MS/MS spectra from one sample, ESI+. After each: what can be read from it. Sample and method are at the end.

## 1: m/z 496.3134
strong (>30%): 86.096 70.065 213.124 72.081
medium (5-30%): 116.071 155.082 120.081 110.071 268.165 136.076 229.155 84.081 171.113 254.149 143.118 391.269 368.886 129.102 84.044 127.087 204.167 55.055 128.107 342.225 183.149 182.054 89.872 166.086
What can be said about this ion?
Assigned ions: 86.096 C5H12N+, 70.065 C4H8N+. Ion formula probably C24H42N5O6+. Elutes at 2.9 min.

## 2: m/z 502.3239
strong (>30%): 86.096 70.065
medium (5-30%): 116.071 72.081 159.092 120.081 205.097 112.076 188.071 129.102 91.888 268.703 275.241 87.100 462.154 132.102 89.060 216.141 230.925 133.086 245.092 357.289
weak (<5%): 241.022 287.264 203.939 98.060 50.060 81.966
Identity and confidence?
Ion C23H44N5O7+, likely [M+H]+ of C23H43N5O7; structure open. This scan alone may not settle the call. Elutes at 3.0 min.

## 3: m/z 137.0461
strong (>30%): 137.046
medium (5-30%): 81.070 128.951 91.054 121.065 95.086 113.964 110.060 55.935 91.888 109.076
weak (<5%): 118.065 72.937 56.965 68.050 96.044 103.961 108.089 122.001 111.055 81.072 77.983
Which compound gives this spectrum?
Small ions: 96.044 C5H6NO+, 91.054 C7H7+, 68.050 C4H6N+. Possible markers: 91.054 (benzyl or tropylium). Elutes at 3.0 min.

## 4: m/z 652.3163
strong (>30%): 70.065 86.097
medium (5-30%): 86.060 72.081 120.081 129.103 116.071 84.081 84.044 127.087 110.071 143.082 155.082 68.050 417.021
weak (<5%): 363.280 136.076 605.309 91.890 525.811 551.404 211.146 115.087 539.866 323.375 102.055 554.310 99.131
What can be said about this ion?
Fragment formulas: 86.097 C5H12N+, 70.065 C4H8N+. Ion formula probably C34H46N5O6S+. Elutes at 2.7 min.

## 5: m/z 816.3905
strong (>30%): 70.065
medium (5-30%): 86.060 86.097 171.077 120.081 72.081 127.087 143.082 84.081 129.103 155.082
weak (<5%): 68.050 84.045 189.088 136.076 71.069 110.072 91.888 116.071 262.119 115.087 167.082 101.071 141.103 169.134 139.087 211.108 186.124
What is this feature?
Small ions: 171.077 C7H11N2O3+, 143.082 C6H11N2O2+, 127.087 C6H11N2O+, 120.081 C8H10N+, 86.097 C5H12N+, 86.060 C4H8NO+, 72.081 C4H10N+, 70.065 C4H8N+. Possible markers: 86.097 (leucine or isoleucine immonium), 70.065 (proline immonium). Elutes at 2.7 min.

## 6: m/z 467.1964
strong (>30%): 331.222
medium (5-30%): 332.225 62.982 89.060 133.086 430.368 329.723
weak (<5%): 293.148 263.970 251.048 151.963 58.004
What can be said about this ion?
Small ions: 133.086 C6H13O3+, 89.060 C4H9O2+. Possible markers: 89.060 (polyethylene glycol unit). Elutes at 6.3 min.

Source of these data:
Organism: Bacteroides dorei
Acquired on: Q Exactive
Preparation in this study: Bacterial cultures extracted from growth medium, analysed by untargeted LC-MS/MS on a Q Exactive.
Material: bacterial culture
Strain: G000156075 | Phocaeicola dorei DSM 17855
Treatment: bile acids added
Time: 72 h
Project: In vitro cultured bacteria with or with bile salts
Keywords: Bile acids, Mono-culture
